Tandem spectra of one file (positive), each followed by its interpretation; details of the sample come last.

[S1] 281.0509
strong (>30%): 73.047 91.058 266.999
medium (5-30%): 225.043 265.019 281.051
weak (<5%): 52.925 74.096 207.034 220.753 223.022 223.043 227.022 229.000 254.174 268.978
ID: Reads as siloxane background ion. (p = 0.95). Observed at 73 s.

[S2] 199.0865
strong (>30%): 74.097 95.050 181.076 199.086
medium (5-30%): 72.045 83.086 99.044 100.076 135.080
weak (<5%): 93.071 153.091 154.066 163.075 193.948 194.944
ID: Ion C12H11N2O+, likely [M+H]+ of C12H10N2O; structure open. (p = 0.76). Observed at 73 s.
Peak formulas, by exact mass: m/z 199.086 C12H11N2O+ precursor; m/z 181.076 C12H9N2+ (loss of H2O); m/z 95.050 C6H7O+ (loss of C6H4N2); m/z 72.045 C3H6NO+ (loss of C9H5N)

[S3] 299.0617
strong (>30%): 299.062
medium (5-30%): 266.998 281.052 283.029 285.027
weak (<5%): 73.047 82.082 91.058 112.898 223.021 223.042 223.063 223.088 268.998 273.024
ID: Reads as metal adduct ion. (p = 0.52). Observed at 89 s.

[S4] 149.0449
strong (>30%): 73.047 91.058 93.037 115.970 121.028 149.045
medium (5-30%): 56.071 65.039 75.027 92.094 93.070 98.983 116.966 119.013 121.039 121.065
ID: No formula scored well. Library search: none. Observed at 89 s.

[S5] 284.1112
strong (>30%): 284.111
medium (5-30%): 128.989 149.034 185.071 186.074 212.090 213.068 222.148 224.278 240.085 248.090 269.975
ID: Tentative composition C16H15N2O3+. The selected precursor is its M+1 isotope peak. Observed at 91 s.

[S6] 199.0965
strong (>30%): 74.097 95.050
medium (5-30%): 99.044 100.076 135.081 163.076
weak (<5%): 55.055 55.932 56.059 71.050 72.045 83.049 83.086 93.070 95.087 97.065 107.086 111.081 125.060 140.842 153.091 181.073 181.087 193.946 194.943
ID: Ion C10H15O4+, likely [M+H]+ of C10H14O4; structure open. (p = 0.89). Observed at 93 s.
Peak formulas, by exact mass: m/z 163.076 C10H11O2+ (loss of 2 H2O); m/z 135.081 C9H11O+ (loss of CH2O2 + H2O); m/z 99.044 C5H7O2+ (loss of C5H8O2); m/z 95.050 C6H7O+ (loss of C4H8O3)

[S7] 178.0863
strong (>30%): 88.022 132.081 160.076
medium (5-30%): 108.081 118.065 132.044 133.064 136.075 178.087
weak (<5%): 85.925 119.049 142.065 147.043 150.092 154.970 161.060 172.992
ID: Ion C10H12NO2+, likely [M+H]+ of C10H11NO2; structure open. (p = 0.86). Observed at 93 s.
Peak formulas, by exact mass: m/z 178.087 C10H12NO2+ precursor; m/z 160.076 C10H10NO+ (loss of H2O); m/z 147.043 C9H7O2+ (loss of CH5N); m/z 142.065 C10H8N+ (loss of 2 H2O); m/z 136.075 C8H10NO+ (loss of C2H2O); m/z 133.064 C9H9O+ (loss of CH3NO); m/z 132.081 C9H10N+ (loss of CH2O2); m/z 132.044 C8H6NO+ (loss of C2H6O); m/z 119.049 C8H7O+ (loss of C2H5NO); m/z 118.065 C8H8N+ (loss of C2H4O2); m/z 108.081 C7H10N+ (loss of C3H2O2)
Possible structures for C10H11NO2 [M+H]+ (probability): 3-(2-hydroxyethyl)-1,3-dihydroindol-2-one, O=C1Nc2ccccc2C1CCO: 5%; 3-hydroxy-1,3,4,5-tetrahydro-1-benzazepin-2-one, O=C1Nc2ccccc2CCC1O: 5%; 3a-Hydroxyfuroindoline, OC12CCOC1Nc1ccccc12: 4%; CC1c2ccccc2NC(=O)C1O (in silico): 3%; none of these: 83%

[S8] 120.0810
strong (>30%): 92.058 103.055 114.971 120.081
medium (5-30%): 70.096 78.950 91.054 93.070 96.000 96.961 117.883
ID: Composition C8H10N+; not identified further. Possibly formed in the source. Observed at 96 s.

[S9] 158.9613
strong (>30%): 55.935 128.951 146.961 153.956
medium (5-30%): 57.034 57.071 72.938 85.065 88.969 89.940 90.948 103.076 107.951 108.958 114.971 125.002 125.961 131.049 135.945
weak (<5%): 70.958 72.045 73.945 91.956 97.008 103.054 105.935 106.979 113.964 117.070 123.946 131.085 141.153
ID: Reads as inorganic or metal-containing ion. (p = 0.80). Observed at 97 s.

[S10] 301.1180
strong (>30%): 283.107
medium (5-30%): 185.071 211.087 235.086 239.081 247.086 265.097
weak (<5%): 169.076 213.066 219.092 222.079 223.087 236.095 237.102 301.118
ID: [M+H]+ of C16H16N2O4; best candidate, uncertain: 3,4,5-trihydroxy-1-(9H-pyrido[3,4-b]indol-1-yl)pentan-1-one, O=C(CC(O)C(O)CO)c1nccc2c1[nH]c1ccccc12. Class: Harmala alkaloids. (p = 0.64). Observed at 103 s.
Peak formulas, by exact mass: m/z 301.118 C16H17N2O4+ precursor; m/z 283.107 C16H15N2O3+ (loss of H2O); m/z 265.097 C16H13N2O2+ (loss of 2 H2O); m/z 247.086 C16H11N2O+ (loss of 3 H2O); m/z 239.081 C14H11N2O2+ (loss of C2H6O2); m/z 235.086 C15H11N2O+ (loss of CH6O3); m/z 213.066 C12H9N2O2+ (loss of C4H8O2); m/z 211.087 C13H11N2O+ (loss of C3H6O3); m/z 185.071 C11H9N2O+ (loss of C5H8O3)
Possible structures for C16H16N2O4 [M+H]+ (probability): 3,4,5-trihydroxy-1-(9H-pyrido[3,4-b]indol-1-yl)pentan-1-one, O=C(CC(O)C(O)CO)c1nccc2c1[nH]c1ccccc12: 64%; 3,4,5-trihydroxy-2-(9H-pyrido[3,4-b]indol-1-yl)pentanal, O=CC(c1nccc2c1[nH]c1ccccc12)C(O)C(O)CO: 3%; none of these: 33%

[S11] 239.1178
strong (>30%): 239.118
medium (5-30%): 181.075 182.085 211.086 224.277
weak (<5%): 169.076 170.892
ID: Tentative composition C15H15N2O+. Observed at 110 s.

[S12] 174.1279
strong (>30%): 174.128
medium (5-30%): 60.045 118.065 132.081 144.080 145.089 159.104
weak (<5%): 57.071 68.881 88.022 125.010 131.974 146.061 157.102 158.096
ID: Tentatively 2,2,4-Trimethyl-1,2-dihydroquinoline, CC1=CC(C)(C)Nc2ccccc21 or a related isomer (C12H15N, [M+H]+). (p = 0.60). Observed at 110 s.
Peak formulas, by exact mass: m/z 174.128 C12H16N+ precursor; m/z 159.104 C11H13N+•; m/z 158.096 C11H12N+ (loss of CH4); m/z 157.102 C12H13+ (loss of NH3); m/z 145.089 C10H11N+•; m/z 144.080 C10H10N+ (loss of C2H6); m/z 132.081 C9H10N+ (loss of C3H6); m/z 118.065 C8H8N+ (loss of C4H8); m/z 57.071 C4H9+ (loss of C8H7N)
Possible structures for C12H15N [M+H]+ (probability): 2,2,4-Trimethyl-1,2-dihydroquinoline, CC1=CC(C)(C)Nc2ccccc21: 39%; none of these: 61%

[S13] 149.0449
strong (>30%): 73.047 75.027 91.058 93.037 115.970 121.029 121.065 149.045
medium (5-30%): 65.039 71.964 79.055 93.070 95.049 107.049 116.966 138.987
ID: Fragments with one fitting formula: 95.049 C6H7O+, 79.055 C6H7+. No formula scored well. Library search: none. Observed at 111 s.

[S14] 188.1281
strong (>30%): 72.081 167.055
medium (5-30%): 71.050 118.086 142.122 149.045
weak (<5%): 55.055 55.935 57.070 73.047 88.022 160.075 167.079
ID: Ion C9H18NO3+, likely [M+H]+ of C9H17NO3; structure open. Much of the strong signal is not assigned to this ion. Observed at 111 s.

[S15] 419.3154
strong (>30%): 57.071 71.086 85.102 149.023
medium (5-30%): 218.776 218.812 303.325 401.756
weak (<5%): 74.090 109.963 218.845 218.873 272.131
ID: Ion C26H43O4+, likely [M+H]+ of C26H42O4; structure open. (p = 0.96). Observed at 111 s.
Peak formulas, by exact mass: m/z 149.023 C8H5O3+; m/z 85.102 C6H13+; m/z 71.086 C5H11+; m/z 57.071 C4H9+
Possible structures for C26H42O4 [M+H]+ (probability): Diisononyl phthalate, CC(C)CCCCCCOC(=O)c1ccccc1C(=O)OCCCCCCC(C)C: 30%; Bis(3,5,5-trimethylhexyl) phthalate, CC(CCOC(=O)c1ccccc1C(=O)OCCC(C)CC(C)(C)C)CC(C)(C)C: 5%; bis(2,4-dimethylheptyl) benzene-1,2-dicarboxylate, CCCC(C)CC(C)COC(=O)c1ccccc1C(=O)OCC(C)CC(C)CCC: 3%; none of these: 62%

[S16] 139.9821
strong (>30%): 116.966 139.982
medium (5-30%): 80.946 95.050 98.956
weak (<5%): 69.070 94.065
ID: Reads as inorganic or metal-containing ion. (p = 0.80). Observed at 112 s.

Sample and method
The study covers: Botrytis cinerea, Bacillus subtilis
Instrument: Q Exactive HF
Study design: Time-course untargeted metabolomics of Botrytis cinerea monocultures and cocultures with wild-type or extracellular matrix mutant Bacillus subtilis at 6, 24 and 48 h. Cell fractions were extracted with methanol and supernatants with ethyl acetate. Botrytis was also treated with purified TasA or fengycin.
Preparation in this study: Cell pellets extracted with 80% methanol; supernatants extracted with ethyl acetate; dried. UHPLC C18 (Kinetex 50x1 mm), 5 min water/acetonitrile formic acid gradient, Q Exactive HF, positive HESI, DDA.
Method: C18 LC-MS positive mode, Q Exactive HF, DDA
Study: Botrytis-Bacillus - Interaction
Repository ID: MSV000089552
